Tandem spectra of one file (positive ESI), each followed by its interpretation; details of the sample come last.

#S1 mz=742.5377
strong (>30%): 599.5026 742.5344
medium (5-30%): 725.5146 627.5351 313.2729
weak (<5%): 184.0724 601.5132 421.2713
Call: Tentatively CCCCCC=CCC=CCC=CCC=CCCCC(=O)OC(COC(=O)CCCCCCCCCCCCCCC)COP(=O)(O)OCC or a related isomer (C41H73O8P, [M+NH4]+). Class: Glycerophospholipids. Retention 5.9 min.
Peaks:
313.2729: C19H37O3+
599.5026: C39H67O4+
725.5146: C41H74O8P+
742.5344: C41H77NO8P+ (precursor)
Ranked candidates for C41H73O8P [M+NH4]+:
CCCCCC=CCC=CCC=CCC=CCCCC(=O)OC(COC(=O)CCCCCCCCCCCCCCC)COP(=O)(O)OCC, p=0.52
CCCCCC=CCC=CCC=CCC=CCCCC(=O)OCC(COP(=O)(O)OCC)OC(=O)CCCCCCCCCCCCCCC (in silico), p=0.03
not listed, p=0.45

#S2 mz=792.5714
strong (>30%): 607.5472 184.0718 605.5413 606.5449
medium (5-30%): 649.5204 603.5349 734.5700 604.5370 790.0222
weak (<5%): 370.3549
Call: Ion formula probably C42H83NO10P+. This scan alone may not settle the call. Retention 5.9 min.
Peaks:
184.0718: C9H12O4+•
603.5349: C39H71O4+
606.5449: C38H72NO4+
734.5700: C40H81NO8P+

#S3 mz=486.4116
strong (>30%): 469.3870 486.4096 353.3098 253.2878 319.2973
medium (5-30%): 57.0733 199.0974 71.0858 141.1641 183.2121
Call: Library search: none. Candidate ion formulas, none certain: C32H56NS+, score 0.08. Low-mass fragments fit 141.1641 C10H21+, 71.0858 C5H11+. Retention 5.9 min.

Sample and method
Organism or sample type: Mus musculus
Treatment: high-fat diet plus streptozotocin
Material: sciatic nerve
Strain: C57BL/6
Time: 16 weeks of age
Dataset: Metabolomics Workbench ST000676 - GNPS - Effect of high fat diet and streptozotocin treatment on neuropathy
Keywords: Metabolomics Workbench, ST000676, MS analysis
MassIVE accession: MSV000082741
